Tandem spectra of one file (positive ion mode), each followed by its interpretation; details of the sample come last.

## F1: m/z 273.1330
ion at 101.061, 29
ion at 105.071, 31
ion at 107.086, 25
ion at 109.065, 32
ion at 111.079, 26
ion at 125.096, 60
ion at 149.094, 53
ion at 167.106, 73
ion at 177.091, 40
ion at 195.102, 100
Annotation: Likely formula C13H20O6 ([M+H]+, ion C13H21O6+). RT 165 s.
Peaks: 195.102 C11H15O3+; 177.091 C11H13O2+; 167.106 C10H15O2+; 125.096 C8H13O+; 109.065 C7H9O+; 107.086 C8H11+

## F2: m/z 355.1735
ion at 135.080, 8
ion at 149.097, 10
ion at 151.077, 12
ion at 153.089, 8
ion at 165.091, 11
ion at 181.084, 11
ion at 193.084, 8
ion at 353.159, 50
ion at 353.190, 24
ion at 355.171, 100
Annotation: By mass alone: 149.097 C10H13O+. No confident formula. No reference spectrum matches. RT 166 s.

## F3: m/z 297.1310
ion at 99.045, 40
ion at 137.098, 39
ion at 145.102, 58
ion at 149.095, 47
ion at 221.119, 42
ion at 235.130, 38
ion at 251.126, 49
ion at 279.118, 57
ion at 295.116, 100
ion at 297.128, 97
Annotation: Losses from the precursor: CH2O2 to 251.126. By mass alone: 99.045 C5H7O2+. No confident formula. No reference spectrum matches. RT 168 s.

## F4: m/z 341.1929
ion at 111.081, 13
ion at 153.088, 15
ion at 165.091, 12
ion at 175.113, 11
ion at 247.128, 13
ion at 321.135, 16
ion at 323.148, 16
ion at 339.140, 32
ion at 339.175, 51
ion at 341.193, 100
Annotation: By mass alone: 111.081 C7H11O+. No confident formula. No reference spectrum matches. RT 169 s.

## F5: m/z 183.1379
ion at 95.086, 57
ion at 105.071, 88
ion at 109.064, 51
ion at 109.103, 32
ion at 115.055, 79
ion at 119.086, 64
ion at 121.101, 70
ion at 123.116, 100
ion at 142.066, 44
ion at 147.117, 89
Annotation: Composition C11H19O2+; not identified further. This scan alone may not settle the call. RT 170 s.
Peaks: 147.117 C11H15+; 123.116 C9H15+; 119.086 C9H11+; 109.064 C7H9O+; 95.086 C7H11+
Structure candidates for C11H18O2 [M+H]+, most likely first: 6-(3-hexenyl)tetrahydro-2H-pyran-2-one, CCC=CCCC1CCCC(=O)O1, p=22%; 4,7-dimethyl-3,4,4a,5,6,7,8,8a-octahydrochromen-2-one, CC1CCC2C(C)CC(=O)OC2C1, p=11%; CC1(C)CCCC2(C)OC(=O)CC12, p=6%; none of these, p=61%

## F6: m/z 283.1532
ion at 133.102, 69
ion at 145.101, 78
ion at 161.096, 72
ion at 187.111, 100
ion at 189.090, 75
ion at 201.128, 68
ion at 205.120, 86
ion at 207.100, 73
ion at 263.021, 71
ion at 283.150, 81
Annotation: No confident formula. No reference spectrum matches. RT 170 s.

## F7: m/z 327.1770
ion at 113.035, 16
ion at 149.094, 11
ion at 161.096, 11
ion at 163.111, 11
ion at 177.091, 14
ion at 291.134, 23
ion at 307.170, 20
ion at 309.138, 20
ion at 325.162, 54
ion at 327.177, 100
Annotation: Losses from the precursor: HF to 307.170. No confident formula. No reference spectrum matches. RT 170 s.

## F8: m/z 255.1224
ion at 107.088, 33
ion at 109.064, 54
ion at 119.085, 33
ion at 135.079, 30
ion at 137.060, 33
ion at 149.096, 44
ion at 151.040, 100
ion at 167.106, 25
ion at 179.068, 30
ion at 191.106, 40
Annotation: Composition C13H19O5+; not identified further. This scan alone may not settle the call. RT 173 s.

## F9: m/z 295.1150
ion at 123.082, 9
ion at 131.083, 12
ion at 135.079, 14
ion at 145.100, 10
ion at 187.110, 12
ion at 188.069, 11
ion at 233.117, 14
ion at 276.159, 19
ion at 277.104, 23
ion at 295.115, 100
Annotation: Best ion formula, uncertain: C13H20NaO6+. RT 174 s.
Peaks: 295.115 C13H20NaO6+ precursor; 277.104 C13H18NaO5+; 187.110 C11H16NaO+

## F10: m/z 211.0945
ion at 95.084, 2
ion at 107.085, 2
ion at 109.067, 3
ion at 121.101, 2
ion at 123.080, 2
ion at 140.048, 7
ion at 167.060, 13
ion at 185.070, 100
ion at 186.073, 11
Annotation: Best ion formula, uncertain: C9H16NaO4+. This scan alone may not settle the call. Some main peaks are unassigned, so the spectrum may be mixed. RT 175 s.

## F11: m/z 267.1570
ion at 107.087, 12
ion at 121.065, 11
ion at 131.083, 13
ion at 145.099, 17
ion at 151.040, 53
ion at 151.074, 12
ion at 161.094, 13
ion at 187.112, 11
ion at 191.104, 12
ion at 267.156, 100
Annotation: No confident formula. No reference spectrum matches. RT 177 s.

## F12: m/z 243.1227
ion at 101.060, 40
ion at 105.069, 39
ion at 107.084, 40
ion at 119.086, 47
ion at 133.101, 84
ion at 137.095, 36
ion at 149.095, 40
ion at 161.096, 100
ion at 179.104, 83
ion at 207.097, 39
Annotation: Best ion formula, uncertain: C12H19O5+. RT 181 s.

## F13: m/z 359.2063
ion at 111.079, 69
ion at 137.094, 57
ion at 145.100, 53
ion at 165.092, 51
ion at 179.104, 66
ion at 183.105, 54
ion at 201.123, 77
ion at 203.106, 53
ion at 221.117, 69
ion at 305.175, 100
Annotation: Best ion formula, uncertain: C18H31O7+. This scan alone may not settle the call. Some main peaks are unassigned, so the spectrum may be mixed. RT 181 s.

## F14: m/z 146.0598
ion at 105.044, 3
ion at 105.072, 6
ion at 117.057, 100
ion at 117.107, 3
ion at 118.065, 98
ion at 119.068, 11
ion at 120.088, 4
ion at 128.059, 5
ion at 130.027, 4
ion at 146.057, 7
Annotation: Composition C9H8NO+; not identified further. This scan alone may not settle the call. RT 182 s.
Peaks: 118.065 C8H8N+; 117.057 C8H7N+•

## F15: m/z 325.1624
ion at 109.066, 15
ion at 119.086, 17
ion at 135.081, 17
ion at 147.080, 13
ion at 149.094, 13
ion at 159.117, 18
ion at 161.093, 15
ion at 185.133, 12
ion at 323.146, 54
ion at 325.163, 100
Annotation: Likely formula C15H26O6 ([M+Na]+, ion C15H26NaO6+). This scan alone may not settle the call. RT 186 s.
Peaks: 325.163 C15H26NaO6+ precursor; 185.133 C14H17+; 161.093 C9H14NaO+; 159.117 C12H15+; 149.094 C8H14NaO+; 147.080 C10H11O+; 135.081 C9H11O+; 119.086 C9H11+

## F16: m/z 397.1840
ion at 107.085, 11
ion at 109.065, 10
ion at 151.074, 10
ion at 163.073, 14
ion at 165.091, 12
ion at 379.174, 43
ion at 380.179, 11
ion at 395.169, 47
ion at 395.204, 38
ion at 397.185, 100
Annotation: Best ion formula, uncertain: C18H30NaO8+. This scan alone may not settle the call. RT 187 s.
Peaks: 397.185 C18H30NaO8+ precursor; 379.174 C18H28NaO7+; 165.091 C10H13O2+; 163.073 C8H12NaO2+; 151.074 C9H11O2+; 109.065 C7H9O+; 107.085 C8H11+

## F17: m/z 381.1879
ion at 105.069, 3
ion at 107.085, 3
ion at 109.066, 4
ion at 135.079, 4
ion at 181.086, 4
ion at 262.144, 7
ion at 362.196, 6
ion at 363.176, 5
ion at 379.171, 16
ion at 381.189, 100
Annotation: Best ion formula, uncertain: C18H30NaO7+. RT 188 s.

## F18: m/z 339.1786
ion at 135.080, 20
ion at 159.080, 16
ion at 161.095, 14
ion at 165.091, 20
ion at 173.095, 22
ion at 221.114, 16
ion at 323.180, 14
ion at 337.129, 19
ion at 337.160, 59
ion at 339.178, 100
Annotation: Best ion formula, uncertain: C16H28NaO6+. This scan alone may not settle the call. RT 188 s.
Peaks: 339.178 C16H28NaO6+ precursor; 221.114 C11H18NaO3+; 173.095 C12H13O+; 165.091 C10H13O2+; 161.095 C11H13O+; 159.080 C11H11O+; 135.080 C9H11O+

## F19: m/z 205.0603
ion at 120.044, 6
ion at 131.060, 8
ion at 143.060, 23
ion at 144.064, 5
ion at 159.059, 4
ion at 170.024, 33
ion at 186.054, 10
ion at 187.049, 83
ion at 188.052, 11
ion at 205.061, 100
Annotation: Tentatively 2-amino-4-oxo-1H-quinoline-3-carboxylic acid, Nc1[nH]c2ccccc2c(=O)c1C(=O)O (C10H8N2O3, [M+H]+). Likely class: Quinolines and derivatives. RT 189 s.
Peaks: 205.061 C10H9N2O3+ precursor; 187.049 C10H7N2O2+; 143.060 C9H7N2+; 131.060 C8H7N2+; 120.044 C7H6NO+
Structure candidates for C10H8N2O3 [M+H]+, most likely first: 2-amino-4-oxo-1H-quinoline-3-carboxylic acid, Nc1[nH]c2ccccc2c(=O)c1C(=O)O, p=62%; none of these, p=38%

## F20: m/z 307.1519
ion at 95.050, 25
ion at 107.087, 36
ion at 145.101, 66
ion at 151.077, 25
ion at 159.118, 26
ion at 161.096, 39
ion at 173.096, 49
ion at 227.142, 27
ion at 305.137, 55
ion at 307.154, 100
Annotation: No confident formula. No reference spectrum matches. RT 191 s.

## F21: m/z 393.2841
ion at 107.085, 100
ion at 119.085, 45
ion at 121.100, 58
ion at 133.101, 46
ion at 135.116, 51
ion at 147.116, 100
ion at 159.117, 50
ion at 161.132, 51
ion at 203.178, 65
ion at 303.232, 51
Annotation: By mass alone: 161.132 C12H17+, 159.117 C12H15+, 147.116 C11H15+, 119.085 C9H11+, 107.085 C8H11+. No confident formula. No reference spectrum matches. RT 192 s.

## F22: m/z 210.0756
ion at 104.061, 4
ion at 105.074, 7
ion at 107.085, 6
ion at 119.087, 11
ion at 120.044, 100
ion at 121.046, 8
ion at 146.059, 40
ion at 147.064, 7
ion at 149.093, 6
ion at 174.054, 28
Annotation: Likely formula C10H11NO4 ([M+H]+, ion C10H12NO4+). This scan alone may not settle the call. RT 192 s.
Peaks: 146.059 C9H8NO+; 120.044 C7H6NO+; 107.085 C8H11+
Structure candidates for C10H11NO4 [M+H]+, most likely first: 2-[[(2S)-2-Hydroxy-1-oxopropyl]amino]benzoic acid, CC(O)C(=O)Nc1ccccc1C(=O)O, p=34%; none of these, p=66%

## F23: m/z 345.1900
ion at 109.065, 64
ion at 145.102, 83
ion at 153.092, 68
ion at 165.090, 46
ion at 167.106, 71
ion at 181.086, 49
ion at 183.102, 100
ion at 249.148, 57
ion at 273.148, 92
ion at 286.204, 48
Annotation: Best ion formula, uncertain: C17H29O7+. RT 192 s.
Peaks: 273.148 C17H21O3+; 249.148 C15H21O3+; 183.102 C10H15O3+; 181.086 C10H13O3+; 167.106 C10H15O2+; 165.090 C10H13O2+; 153.092 C9H13O2+; 109.065 C7H9O+
Structure candidates for C17H28O7 [M+H]+, most likely first: CC(=O)OC1CC(C(C)(C)O)OC2CCC(C)(O)C(C(=O)O)C12C, p=14%; none of these, p=86%

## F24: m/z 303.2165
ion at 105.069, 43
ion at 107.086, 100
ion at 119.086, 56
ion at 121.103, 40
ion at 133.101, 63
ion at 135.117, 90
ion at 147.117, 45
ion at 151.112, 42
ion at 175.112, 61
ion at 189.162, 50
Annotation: Likely formula C16H30O5 ([M+H]+, ion C16H31O5+). RT 195 s.
Peaks: 151.112 C10H15O+; 147.117 C11H15+; 119.086 C9H11+; 107.086 C8H11+; 105.069 C8H9+

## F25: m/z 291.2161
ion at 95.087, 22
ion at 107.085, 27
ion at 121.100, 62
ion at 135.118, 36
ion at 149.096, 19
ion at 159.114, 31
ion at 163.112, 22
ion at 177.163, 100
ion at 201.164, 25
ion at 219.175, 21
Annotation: Best ion formula, uncertain: C15H31O5+. Another ion of the same compound would help confirm this. RT 198 s.
Peaks: 219.175 C15H23O+; 201.164 C15H21+; 177.163 C13H21+; 149.096 C10H13O+; 107.085 C8H11+

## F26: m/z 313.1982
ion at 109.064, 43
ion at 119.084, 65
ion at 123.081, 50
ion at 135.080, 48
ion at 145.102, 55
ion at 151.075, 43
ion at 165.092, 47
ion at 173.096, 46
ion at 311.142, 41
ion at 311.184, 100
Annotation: Composition C15H30NaO5+; not identified further. Another ion of the same compound would help confirm this. RT 198 s.

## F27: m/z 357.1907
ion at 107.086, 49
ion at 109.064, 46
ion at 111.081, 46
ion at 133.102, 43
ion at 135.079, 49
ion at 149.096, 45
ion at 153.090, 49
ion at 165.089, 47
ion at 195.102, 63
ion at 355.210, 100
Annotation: By mass alone: 149.096 C10H13O+, 111.081 C7H11O+, 107.086 C8H11+. No confident formula. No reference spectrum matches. RT 199 s.

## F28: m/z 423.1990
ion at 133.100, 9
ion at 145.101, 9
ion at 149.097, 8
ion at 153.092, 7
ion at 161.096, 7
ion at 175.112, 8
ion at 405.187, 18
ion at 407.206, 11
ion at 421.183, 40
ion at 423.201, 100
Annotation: Best ion formula, uncertain: C20H32NaO8+. This scan alone may not settle the call. RT 200 s.

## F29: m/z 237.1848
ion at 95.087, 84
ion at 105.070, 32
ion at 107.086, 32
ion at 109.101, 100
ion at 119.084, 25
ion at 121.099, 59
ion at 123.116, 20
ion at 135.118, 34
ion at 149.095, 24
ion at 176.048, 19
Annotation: Composition C15H25O2+; not identified further. RT 201 s.

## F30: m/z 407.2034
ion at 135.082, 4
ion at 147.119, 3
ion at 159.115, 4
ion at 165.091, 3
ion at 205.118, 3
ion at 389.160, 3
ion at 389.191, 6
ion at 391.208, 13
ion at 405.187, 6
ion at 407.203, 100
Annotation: Best ion formula, uncertain: C20H32NaO7+. RT 204 s.
Peaks: 407.203 C20H32NaO7+ precursor; 389.191 C20H30NaO6+; 165.091 C10H13O2+

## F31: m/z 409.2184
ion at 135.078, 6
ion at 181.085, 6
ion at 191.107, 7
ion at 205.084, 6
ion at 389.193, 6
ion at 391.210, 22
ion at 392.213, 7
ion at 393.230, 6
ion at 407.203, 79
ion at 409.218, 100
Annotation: Best ion formula, uncertain: C20H34NaO7+. RT 206 s.

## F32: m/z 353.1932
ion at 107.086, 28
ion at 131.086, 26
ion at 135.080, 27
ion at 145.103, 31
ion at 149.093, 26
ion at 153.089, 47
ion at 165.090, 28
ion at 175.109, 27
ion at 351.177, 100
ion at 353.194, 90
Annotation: Best ion formula, uncertain: C17H30NaO6+. RT 208 s.
Peaks: 353.194 C17H30NaO6+ precursor; 175.109 C10H16NaO+; 165.090 C10H13O2+; 153.089 C7H14NaO2+; 149.093 C8H14NaO+; 135.080 C9H11O+; 131.086 C10H11+; 107.086 C8H11+

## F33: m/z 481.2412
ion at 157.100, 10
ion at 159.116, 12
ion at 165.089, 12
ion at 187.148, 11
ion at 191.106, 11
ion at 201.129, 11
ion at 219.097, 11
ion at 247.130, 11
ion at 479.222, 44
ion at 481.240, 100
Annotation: By mass alone: 159.116 C12H15+. No confident formula. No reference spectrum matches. RT 211 s.

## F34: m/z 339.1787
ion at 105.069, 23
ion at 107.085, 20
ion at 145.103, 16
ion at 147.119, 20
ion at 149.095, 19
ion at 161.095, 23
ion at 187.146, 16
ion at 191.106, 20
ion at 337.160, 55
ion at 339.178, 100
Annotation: Best ion formula, uncertain: C18H27O6+. This scan alone may not settle the call. RT 212 s.
Peaks: 339.178 C18H27O6+ precursor; 191.106 C12H15O2+; 161.095 C11H13O+; 149.095 C10H13O+; 107.085 C8H11+; 105.069 C8H9+

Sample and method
Organism: Atta texana
Acquired on: maXis
Extract: dichloromethane-methanol (2:1)
Material: fungus garden
Setting: fungus garden layer D
Method: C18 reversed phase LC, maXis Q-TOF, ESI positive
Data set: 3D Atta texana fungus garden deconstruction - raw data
